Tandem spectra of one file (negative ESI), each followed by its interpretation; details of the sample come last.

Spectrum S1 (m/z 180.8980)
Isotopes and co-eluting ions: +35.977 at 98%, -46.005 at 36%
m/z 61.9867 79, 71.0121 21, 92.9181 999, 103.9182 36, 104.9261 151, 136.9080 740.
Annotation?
Likely inorganic or metal-containing ion. Confidence 0.80. Retention time: 354 s. CE 30.

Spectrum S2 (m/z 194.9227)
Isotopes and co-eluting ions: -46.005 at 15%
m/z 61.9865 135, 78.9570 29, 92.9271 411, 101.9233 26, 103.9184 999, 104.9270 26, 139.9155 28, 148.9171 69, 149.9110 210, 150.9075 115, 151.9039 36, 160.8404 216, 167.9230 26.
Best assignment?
Likely inorganic or metal-containing ion. Confidence 0.80. Retention time: 352 s. CE 30.

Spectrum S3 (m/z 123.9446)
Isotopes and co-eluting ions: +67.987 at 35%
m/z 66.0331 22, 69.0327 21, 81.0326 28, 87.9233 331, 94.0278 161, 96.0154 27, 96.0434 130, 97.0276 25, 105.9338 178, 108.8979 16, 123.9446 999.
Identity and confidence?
Mass differences fit H2O to 105.9338, 2 H2O to 87.9233. Formula: undetermined. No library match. Retention time: 353 s. CE 30.

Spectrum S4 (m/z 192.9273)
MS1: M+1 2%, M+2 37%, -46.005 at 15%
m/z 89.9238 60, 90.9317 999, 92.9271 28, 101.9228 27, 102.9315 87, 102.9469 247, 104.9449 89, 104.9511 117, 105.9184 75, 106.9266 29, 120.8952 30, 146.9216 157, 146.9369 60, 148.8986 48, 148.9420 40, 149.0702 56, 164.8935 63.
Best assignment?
Likely inorganic or metal-containing ion. Confidence 0.80. Retention time: 351 s. CE 30.

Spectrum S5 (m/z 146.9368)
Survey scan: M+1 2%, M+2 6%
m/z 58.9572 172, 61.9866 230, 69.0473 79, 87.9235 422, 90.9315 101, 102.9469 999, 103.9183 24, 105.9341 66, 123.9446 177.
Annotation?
Likely inorganic or metal-containing ion. Confidence 0.80. Retention time: 349 s. CE 30.

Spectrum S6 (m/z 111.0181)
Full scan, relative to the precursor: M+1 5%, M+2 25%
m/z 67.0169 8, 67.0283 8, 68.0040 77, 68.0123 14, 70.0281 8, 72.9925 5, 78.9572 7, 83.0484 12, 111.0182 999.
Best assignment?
Mass differences fit HNCO to 68.0123, CO2 to 67.0283. Formula: undetermined. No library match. Retention time: 349 s. CE 30.

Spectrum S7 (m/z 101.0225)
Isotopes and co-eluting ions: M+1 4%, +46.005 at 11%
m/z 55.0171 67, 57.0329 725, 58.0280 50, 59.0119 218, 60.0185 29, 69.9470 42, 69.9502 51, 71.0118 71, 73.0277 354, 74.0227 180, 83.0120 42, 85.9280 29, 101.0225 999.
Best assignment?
Mass differences fit CO to 73.0277, C2H2O to 59.0119, CO2 to 57.0329. Formula: undetermined. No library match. Retention time: 350 s. CE 30.

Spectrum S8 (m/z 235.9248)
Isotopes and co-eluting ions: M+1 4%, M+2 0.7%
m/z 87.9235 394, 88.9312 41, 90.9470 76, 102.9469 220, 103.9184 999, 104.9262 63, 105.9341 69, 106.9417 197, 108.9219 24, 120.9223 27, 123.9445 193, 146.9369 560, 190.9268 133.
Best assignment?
Likely inorganic or metal-containing ion. Confidence 0.80. Retention time: 350 s. CE 30.

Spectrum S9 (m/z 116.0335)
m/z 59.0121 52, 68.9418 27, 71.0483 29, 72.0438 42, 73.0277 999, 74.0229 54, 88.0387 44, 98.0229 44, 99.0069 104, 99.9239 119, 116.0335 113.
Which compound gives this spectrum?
Mass differences fit NH3 to 99.0069, HNCO to 73.0277. Formula: undetermined. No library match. Retention time: 351 s. CE 30.

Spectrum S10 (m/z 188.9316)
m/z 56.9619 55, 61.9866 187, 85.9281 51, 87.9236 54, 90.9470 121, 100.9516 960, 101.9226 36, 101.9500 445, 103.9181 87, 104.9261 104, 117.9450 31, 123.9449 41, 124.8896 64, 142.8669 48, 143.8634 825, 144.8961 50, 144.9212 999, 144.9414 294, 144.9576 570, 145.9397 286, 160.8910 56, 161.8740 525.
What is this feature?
Likely inorganic or metal-containing ion. Confidence 0.80. The spectrum may be mixed. Retention time: 353 s. CE 30.

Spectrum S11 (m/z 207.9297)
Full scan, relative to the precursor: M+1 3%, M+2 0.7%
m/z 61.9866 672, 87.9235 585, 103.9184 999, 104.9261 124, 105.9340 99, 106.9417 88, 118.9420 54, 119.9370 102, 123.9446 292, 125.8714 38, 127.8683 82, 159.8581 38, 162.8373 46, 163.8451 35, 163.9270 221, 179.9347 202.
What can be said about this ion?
Likely inorganic or metal-containing ion. Confidence 0.80. Retention time: 351 s. CE 30.

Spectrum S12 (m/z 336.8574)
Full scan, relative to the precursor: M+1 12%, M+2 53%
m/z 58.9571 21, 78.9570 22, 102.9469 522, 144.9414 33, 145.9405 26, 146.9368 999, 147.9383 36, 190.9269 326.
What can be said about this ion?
Likely inorganic or metal-containing ion. Confidence 0.80. Retention time: 354 s. CE 30.

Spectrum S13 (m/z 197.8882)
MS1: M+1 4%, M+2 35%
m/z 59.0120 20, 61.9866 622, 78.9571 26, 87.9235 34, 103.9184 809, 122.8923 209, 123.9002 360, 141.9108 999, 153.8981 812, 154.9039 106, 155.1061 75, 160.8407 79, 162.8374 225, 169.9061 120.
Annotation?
Likely inorganic or metal-containing ion. Confidence 0.80. Retention time: 350 s. CE 30.

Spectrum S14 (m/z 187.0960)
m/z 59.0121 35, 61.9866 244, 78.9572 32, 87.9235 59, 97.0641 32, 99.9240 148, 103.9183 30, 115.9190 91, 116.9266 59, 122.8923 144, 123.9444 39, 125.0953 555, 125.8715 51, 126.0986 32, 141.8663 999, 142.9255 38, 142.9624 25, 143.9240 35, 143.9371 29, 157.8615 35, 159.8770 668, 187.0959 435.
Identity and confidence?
Tentative composition C9H15O4-. Some main peaks are unassigned, so the spectrum may be mixed. The spectrum may be mixed. Retention time: 354 s. CE 30.

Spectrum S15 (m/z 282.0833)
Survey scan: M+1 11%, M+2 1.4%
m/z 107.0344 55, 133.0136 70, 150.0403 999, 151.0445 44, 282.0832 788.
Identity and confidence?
[M-H]- of C10H13N5O5; best candidate, uncertain: Guanosine, Nc1nc2c(ncn2C2OC(CO)C(O)C2O)c(=O)[nH]1. Confidence 0.55. Retention time: 354 s. CE 30.
Candidates for C10H13N5O5 [M-H]-, with the chance of each: Guanosine, Nc1nc2c(ncn2C2OC(CO)C(O)C2O)c(=O)[nH]1: 55%; Crotonoside, Nc1nc(O)nc2c1ncn2C1OC(CO)C(O)C1O: 6%; not listed: 39%
Peak assignments: 107.0344: C3H7O4-; 133.0136: C4H5O5-; 282.0832: C10H12N5O5- (precursor)

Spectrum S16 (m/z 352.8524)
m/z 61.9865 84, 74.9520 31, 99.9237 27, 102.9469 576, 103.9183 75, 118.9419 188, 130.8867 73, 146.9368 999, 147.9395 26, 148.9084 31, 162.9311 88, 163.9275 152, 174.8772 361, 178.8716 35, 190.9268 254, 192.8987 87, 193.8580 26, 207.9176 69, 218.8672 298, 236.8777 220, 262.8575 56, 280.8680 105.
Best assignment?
Likely inorganic or metal-containing ion. Confidence 0.80. Retention time: 349 s. CE 30.

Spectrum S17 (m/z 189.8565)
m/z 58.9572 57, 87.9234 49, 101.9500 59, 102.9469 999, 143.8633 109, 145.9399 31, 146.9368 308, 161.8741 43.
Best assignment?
Likely inorganic or metal-containing ion. Confidence 0.80. Retention time: 352 s. CE 30.

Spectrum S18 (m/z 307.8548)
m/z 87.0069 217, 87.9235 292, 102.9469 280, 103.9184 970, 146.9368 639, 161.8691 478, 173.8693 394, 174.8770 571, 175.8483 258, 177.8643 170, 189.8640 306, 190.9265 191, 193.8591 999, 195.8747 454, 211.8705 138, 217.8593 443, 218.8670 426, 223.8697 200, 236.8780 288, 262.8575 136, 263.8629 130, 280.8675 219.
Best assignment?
Likely inorganic or metal-containing ion. Confidence 0.80. Retention time: 353 s. CE 30.

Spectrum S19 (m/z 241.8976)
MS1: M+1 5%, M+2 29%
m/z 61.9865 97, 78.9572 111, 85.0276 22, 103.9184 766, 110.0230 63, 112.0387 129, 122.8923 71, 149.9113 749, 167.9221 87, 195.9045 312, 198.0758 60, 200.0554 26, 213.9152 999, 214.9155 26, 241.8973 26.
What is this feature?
Likely inorganic or metal-containing ion. Confidence 0.80. Retention time: 350 s. CE 30.

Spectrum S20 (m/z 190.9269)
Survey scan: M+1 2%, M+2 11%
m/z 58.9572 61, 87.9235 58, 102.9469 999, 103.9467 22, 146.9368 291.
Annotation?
Likely inorganic or metal-containing ion. Confidence 0.80. Retention time: 348 s. CE 30.

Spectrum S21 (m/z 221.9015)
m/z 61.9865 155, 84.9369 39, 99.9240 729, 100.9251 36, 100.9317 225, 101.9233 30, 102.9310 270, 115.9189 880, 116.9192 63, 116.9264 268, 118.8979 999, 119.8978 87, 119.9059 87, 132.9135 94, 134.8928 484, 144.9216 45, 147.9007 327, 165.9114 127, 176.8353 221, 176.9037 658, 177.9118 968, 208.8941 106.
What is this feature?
Likely inorganic or metal-containing ion. Confidence 0.80. Retention time: 353 s. CE 30.

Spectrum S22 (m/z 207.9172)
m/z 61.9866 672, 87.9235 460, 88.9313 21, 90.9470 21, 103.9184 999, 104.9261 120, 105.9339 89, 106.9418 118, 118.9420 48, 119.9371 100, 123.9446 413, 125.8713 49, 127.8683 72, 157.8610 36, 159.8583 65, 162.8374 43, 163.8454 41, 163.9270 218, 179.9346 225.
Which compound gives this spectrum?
Likely inorganic or metal-containing ion. Confidence 0.80. The spectrum may be mixed. Retention time: 351 s. CE 30.

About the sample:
Organism: Homo sapiens
Preparation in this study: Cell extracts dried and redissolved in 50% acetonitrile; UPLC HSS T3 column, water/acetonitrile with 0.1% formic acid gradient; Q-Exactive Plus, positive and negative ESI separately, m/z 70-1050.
Genotype: SIRT3 knockdown (shSIRT3)
Strain: RKO
Method: negative mode, HSS T3 reversed phase
Treatment: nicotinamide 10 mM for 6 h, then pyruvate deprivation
Material: colorectal cancer cells
Time: 72 h pyruvate deprivation
Study: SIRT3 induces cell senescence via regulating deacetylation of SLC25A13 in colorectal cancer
